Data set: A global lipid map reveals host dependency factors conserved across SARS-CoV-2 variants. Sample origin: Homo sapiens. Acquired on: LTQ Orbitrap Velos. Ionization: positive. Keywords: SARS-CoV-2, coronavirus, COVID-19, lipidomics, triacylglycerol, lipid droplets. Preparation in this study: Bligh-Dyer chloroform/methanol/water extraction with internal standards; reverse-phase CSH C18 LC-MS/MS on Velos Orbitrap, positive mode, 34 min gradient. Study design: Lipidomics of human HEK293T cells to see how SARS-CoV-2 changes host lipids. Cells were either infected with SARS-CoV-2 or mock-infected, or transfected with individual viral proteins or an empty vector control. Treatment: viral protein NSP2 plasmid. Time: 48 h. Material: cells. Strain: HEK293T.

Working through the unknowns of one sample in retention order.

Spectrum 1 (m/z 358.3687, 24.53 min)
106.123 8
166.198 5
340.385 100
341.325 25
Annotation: Ion formula probably C22H48NO2+. This scan alone may not settle the call.

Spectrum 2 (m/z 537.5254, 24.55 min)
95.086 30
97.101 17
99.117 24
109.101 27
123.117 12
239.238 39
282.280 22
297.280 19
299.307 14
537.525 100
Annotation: Tentative formulas, best first: C35H69O3+ 0.65. Top candidate: [M+H]+ of C35H68O3. Under C35H69O3+: fragment formulas: 297.280 C19H37O2+, 239.238 C16H31O+, 123.117 C9H15+, 109.101 C8H13+, 99.117 C7H15+, 97.101 C7H13+, 95.086 C7H11+.

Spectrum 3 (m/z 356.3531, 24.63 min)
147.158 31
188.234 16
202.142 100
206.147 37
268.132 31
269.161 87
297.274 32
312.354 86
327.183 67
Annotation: Ion formula probably C22H46NO2+. Much of the strong signal is not assigned to this ion.

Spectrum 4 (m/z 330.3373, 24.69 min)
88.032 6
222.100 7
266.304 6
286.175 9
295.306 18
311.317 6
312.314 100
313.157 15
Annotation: Ion formula probably C20H44NO2+. This scan alone may not settle the call. Much of the strong signal is not assigned to this ion.

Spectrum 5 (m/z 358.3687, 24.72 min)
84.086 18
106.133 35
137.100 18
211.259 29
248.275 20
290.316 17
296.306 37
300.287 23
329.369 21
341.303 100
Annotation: Ion formula probably C22H48NO2+.

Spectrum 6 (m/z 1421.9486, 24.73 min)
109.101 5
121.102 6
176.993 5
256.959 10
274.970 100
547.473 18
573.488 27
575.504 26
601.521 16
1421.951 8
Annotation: A weak lead: CL 68:5, C77H140O17P2, [M+Na]+. Another ion of the same compound would help confirm this. Confidence 0.61.
Peak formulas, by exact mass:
  m/z 1421.951 C77H140NaO17P2+ (precursor)
  m/z 274.970 C3H10NaO9P2+
  m/z 256.959 C3H8NaO8P2+
  m/z 176.993 C3H7NaO5P+
  m/z 121.102 C9H13+
  m/z 109.101 C8H13+

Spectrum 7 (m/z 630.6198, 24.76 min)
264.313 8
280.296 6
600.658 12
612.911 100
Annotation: Likely inorganic or metal-containing ion. This scan alone may not settle the call. Confidence 0.78.

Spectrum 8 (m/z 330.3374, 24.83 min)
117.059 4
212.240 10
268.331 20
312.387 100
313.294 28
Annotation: Ion formula probably C20H44NO2+. Much of the strong signal is not assigned to this ion.

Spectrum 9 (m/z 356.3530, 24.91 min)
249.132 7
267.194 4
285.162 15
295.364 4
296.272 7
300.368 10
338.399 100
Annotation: Ion formula probably C22H46NO2+. Much of the strong signal is not assigned to this ion.

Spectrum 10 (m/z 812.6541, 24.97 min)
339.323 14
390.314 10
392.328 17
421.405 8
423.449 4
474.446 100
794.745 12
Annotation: Ion formula probably C47H91NO7P+. This scan alone may not settle the call. Confidence 0.73.
Peak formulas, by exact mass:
  m/z 421.405 C28H53O2+
  m/z 390.314 C21H45NO3P+

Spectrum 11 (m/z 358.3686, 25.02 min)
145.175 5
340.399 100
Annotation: Ion formula probably C22H48NO2+.

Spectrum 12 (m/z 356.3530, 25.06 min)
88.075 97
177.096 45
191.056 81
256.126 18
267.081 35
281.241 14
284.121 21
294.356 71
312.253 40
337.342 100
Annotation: Ion formula probably C22H46NO2+. Much of the strong signal is not assigned to this ion.

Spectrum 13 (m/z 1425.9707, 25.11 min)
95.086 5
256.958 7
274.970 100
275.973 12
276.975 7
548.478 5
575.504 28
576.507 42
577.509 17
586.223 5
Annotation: Ion formula probably C77H142NaO17P2+. What was isolated is the M+2 isotope of that ion. Confidence 0.71.

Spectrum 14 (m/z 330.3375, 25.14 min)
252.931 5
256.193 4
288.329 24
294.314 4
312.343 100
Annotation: Ion formula probably C20H44NO2+. Much of the strong signal is not assigned to this ion.

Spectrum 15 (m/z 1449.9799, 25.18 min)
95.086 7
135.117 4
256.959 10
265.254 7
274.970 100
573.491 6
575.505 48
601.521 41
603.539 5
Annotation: Ion formula probably C79H144NaO17P2+. Confidence 0.64.
Peak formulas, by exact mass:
  m/z 274.970 C3H10NaO9P2+
  m/z 265.254 C18H33O+
  m/z 256.959 C3H8NaO8P2+
  m/z 135.117 C10H15+
  m/z 95.086 C7H11+
